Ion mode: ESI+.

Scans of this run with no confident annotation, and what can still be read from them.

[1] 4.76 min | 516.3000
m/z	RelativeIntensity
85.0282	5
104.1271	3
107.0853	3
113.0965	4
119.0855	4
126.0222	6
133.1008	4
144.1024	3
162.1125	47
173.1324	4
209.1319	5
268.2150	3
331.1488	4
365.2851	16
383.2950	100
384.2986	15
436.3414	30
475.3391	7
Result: Ion formula C26H46NO7S+; adduct and structure open.

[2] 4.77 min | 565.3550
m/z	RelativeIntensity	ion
57.9422	7
60.0813	30	C3H10N+
67.0545	6	C5H7+
81.0701	9	C6H9+
83.0859	8	C6H11+
85.0286	100	C4H5O2+
95.0855	9	C7H11+
109.1011	10	C8H13+
126.0220	66	C2H8NO3S+
144.1021	14	C7H14NO2+
149.1328	8	C11H17+
159.1165	8	C12H15+
162.1127	11	C7H16NO3+
223.0141	6
234.8327	6
267.7126	6
315.2517	11	C18H35O4+
386.2339	9
395.3327	9	C25H47OS+
404.2468	10	C20H38NO5S+
413.3025	45	C22H41N2O5+
414.3102	31
431.3155	15
432.3166	8
440.3371	52	C25H46NO5+
565.3529	75	C27H53N2O8S+ precursor
Result: Ion C27H53N2O8S+, likely [M+H]+ of C27H52N2O8S; structure open. Likely class: Fatty Acyls.
Chance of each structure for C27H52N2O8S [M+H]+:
C[N+](C)(C)CC(CC(=O)[O-])OC(=O)CCCCCCCCCCCCCCCCC(=O)NCCS(=O)(=O)O (in silico) (0.22)
something else (0.78)

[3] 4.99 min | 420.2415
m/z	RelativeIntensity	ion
67.0546	11	C5H7+
69.0704	4	C5H9+
79.0545	6	C6H7+
81.0701	13	C6H9+
83.0859	4
93.0700	15	C7H9+
95.0855	17	C7H11+
105.0702	7	C8H9+
107.0857	12	C8H11+
109.1014	6	C8H13+
119.0858	5	C9H11+
121.1012	30	C9H13+
126.0221	100	C2H8NO3S+
133.1012	7	C10H13+
135.1170	21	C10H15+
145.1014	6	C11H13+
147.1165	7	C11H15+
149.1333	8	C11H17+
159.1173	6	C12H15+
161.1328	5	C12H17+
241.1950	4	C18H25+
259.2052	10	C18H27O+
276.2329	7	C18H30NO+
277.2161	35	C18H29O2+
339.2337	10
357.2418	4
384.2210	31	C20H34NO4S+
402.2310	24	C20H36NO5S+
Result: Ion C20H38NO6S+, likely [M+H]+ of C20H37NO6S; structure open.

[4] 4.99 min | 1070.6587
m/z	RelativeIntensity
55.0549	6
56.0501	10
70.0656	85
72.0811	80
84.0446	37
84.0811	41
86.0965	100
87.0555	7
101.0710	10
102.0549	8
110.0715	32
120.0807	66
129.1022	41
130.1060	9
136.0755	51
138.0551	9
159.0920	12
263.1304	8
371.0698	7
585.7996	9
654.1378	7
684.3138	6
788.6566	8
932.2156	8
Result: By mass alone: 159.0920 C10H11N2+, 138.0551 C7H8NO2+, 120.0807 C8H10N+, 102.0549 C4H8NO2+, 101.0710 C4H9N2O+, 87.0555 C3H7N2O+, 86.0965 C5H12N+, 84.0811 C5H10N+, 84.0446 C4H6NO+, 72.0811 C4H10N+, 70.0656 C4H8N+, 56.0501 C3H6N+, 55.0549 C4H7+. Possible markers: 120.0807 (phenylalanine immonium), 86.0965 (leucine or isoleucine immonium), 84.0811 (lysine or pipecolate immonium). No formula scored well. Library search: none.

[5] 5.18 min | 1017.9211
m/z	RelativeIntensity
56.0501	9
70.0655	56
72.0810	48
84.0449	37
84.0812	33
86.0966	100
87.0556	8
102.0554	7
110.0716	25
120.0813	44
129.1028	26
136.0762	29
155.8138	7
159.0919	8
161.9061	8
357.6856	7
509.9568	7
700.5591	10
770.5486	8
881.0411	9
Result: By mass alone: 159.0919 C10H11N2+, 136.0762 C8H10NO+, 129.1028 C6H13N2O+, 120.0813 C8H10N+, 102.0554 C4H8NO2+, 87.0556 C3H7N2O+, 86.0966 C5H12N+, 84.0812 C5H10N+, 84.0449 C4H6NO+, 72.0810 C4H10N+, 70.0655 C4H8N+, 56.0501 C3H6N+. Possible markers: 136.0762 (tyrosine immonium), 120.0813 (phenylalanine immonium), 86.0966 (leucine or isoleucine immonium). No formula scored well. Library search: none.

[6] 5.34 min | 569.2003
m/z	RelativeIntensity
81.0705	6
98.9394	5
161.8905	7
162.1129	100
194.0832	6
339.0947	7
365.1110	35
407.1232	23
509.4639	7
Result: By mass alone: 162.1129 C7H16NO3+, 81.0705 C6H9+. Candidate ion formulas, none certain: C25H33N2O13+, score 0.09. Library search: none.

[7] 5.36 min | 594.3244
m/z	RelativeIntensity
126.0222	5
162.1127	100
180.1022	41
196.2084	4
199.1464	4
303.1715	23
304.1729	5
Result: By mass alone: 162.1127 C7H16NO3+. Candidate ion formulas, none certain: C29H49NNaO10+, score 0.32. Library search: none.

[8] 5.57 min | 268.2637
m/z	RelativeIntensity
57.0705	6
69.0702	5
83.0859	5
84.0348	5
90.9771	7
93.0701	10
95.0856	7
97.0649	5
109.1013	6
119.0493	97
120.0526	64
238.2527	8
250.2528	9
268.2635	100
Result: Ion formula probably C17H34NO+.

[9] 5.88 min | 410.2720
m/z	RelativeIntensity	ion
55.0549	6	C4H7+
57.0708	7	C4H9+
67.0548	10	C5H7+
69.0704	23	C5H9+
81.0702	76	C6H9+
83.0860	7	C6H11+
84.0811	12	C5H10N+
93.0701	32	C7H9+
95.0858	57	C7H11+
97.1013	10	C7H13+
105.0704	8	C8H9+
107.0858	28	C8H11+
109.1009	43	C8H13+
120.9958	35	C3H5O3S+
121.1012	49	C9H13+
123.1169	28	C9H15+
135.1173	23	C10H15+
137.1335	9	C10H17+
138.0220	100	C3H8NO3S+
149.0969	6	C10H13O+
149.1330	36	C11H17+
217.1976	6	C13H29S+
332.2064	8	C20H30NOS+
Result: Ion formula probably C23H40NO3S+. Likely class: Prenol lipids.
Chance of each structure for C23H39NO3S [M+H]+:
CC(C)=CCCC(C)=CCCC(C)=CCCC(C)=CCNC(=O)CS(C)(=O)=O (in silico) (0.13)
something else (0.87)

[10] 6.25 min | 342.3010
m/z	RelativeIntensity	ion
57.0704	5	C4H9+
67.0550	5	C5H7+
69.0703	6	C5H9+
70.9515	4
73.0330	4
79.0548	5	C6H7+
81.0703	8	C6H9+
82.0656	11	C5H8N+
83.0856	6	C6H11+
95.0862	7	C7H11+
155.9838	6
264.2686	100	C18H34N+
265.2717	9
282.2791	55	C18H36NO+
293.9687	5
Result: Probably Cer 20:1;O2, C20H39NO3, as [M+H]+.

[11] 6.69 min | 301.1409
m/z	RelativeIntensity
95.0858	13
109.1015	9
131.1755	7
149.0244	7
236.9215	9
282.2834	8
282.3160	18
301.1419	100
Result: Ion C16H22NaO4+, likely [M+Na]+ of C16H22O4; structure open.

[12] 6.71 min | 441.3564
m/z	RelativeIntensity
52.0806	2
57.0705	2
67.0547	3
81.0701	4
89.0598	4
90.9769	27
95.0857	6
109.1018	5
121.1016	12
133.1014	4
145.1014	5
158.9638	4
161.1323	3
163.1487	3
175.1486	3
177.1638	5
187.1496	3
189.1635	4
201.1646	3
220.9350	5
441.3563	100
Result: By mass alone: 163.1487 C12H19+, 161.1323 C12H17+, 145.1014 C11H13+, 133.1014 C10H13+, 121.1016 C9H13+, 109.1018 C8H13+, 95.0857 C7H11+, 89.0598 C4H9O2+, 81.0701 C6H9+, 67.0547 C5H7+, 57.0705 C4H9+. Possible markers: 89.0598 (polyethylene glycol unit). No formula scored well. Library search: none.

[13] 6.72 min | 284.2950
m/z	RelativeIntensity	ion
53.0688	3
55.0547	4	C4H7+
56.0502	3	C3H6N+
57.0704	9	C4H9+
67.0546	6	C5H7+
69.0700	6	C5H9+
71.0859	7	C5H11+
80.9481	9
81.0701	16	C6H9+
83.0856	3	C6H11+
90.8815	4
95.0856	20	C7H11+
97.1012	4	C7H13+
103.9784	4
109.1015	6	C8H13+
242.2848	50	C16H36N+
243.2877	16
284.2953	100	C18H38NO+ precursor
Result: Tentatively N-hexadecylacetamide, CCCCCCCCCCCCCCCCNC(C)=O or a related isomer (C18H37NO, [M+H]+).
Chance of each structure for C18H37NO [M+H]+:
N-hexadecylacetamide, CCCCCCCCCCCCCCCCNC(C)=O (0.56)
something else (0.44)

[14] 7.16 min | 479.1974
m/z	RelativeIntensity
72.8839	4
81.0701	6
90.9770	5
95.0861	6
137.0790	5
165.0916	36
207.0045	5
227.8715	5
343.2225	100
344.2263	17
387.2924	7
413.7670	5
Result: By mass alone: 95.0861 C7H11+, 81.0701 C6H9+. No formula scored well. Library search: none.

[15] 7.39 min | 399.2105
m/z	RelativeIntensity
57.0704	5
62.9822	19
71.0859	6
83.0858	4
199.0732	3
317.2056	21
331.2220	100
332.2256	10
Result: By mass alone: 71.0859 C5H11+. Candidate ion formulas, none certain: C23H31N2O2S+, score 0.48; C17H32N2NaO7+, score 0.14. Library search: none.
